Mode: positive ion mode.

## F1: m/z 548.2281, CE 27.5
{"peaks": [[320.092, 100, "C19H14NO4+"], [548.228, 36, "precursor"], [292.097, 2], [321.095, 2]]}
Call: Best ion formula, uncertain: C31H34NO8+. Confidence 0.83.

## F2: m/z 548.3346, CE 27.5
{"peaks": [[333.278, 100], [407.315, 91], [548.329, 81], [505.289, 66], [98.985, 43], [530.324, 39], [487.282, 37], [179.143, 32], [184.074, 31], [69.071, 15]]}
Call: Precursor loses H2O to 530.324, C2H8NO4P to 407.315. No confident formula. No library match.

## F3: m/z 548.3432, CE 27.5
{"peaks": [[351.254, 100, "C21H35O4+"], [93.071, 45, "C7H9+"], [107.086, 44, "C8H11+"], [95.086, 35, "C7H11+"], [133.101, 33, "C10H13+"], [81.071, 33, "C6H9+"], [121.101, 30, "C9H13+"], [147.117, 30, "C11H15+"], [135.117, 28, "C10H15+"], [119.086, 28, "C9H11+"]]}
Call: A weak lead: MGMG 18:3;O, C27H46O10, [M+NH4]+. Confidence 0.54.

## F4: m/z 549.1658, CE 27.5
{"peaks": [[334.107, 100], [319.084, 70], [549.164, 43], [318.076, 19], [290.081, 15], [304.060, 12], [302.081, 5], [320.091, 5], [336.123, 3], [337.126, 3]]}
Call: Candidate ion formulas, none certain: C32H25N2O7+, score 0.18. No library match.

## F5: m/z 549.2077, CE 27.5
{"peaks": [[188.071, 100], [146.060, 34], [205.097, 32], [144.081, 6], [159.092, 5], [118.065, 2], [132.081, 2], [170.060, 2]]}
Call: Candidate ion formulas, none certain: C26H33N2O11+, score 0.55. Assuming C26H33N2O11+: fragment formulas: 205.097 C11H13N2O2+, 188.071 C11H10NO2+, 159.092 C10H11N2+, 146.060 C9H8NO+, 144.081 C10H10N+. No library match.

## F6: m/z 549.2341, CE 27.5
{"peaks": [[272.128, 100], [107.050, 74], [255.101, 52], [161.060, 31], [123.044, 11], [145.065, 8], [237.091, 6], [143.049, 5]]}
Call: Low-mass fragments fit 123.044 C7H7O2+, 107.050 C7H7O+. Candidate ion formulas, none certain: C29H33N4O7+, score 0.12. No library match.

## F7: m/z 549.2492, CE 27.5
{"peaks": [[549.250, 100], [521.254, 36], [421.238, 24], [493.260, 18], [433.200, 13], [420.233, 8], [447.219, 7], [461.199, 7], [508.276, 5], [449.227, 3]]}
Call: Precursor loses CO to 521.254. Candidate ion formulas, none certain: C27H42NaO8S+, score 0.33. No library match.

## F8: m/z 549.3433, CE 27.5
{"peaks": [[120.081, 100, "C8H10N+"], [114.128, 33, "C7H16N+"], [86.097, 19, "C5H12N+"], [233.164, 15, "C14H21N2O+"], [261.195, 13, "C16H25N2O+"], [408.227, 10, "C24H30N3O3+"], [289.190, 8, "C17H25N2O2+"], [261.160, 8, "C15H21N2O2+"], [402.276, 7, "C23H36N3O3+"], [436.260, 3]]}
Call: Ion C32H45N4O4+, likely [M+H]+ of C32H44N4O4; structure open. Class: Carboxylic acids and derivatives. Confidence 0.81.

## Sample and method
Source given for the study: Coptis chinensis
Mass spectrometer: Q Exactive
Data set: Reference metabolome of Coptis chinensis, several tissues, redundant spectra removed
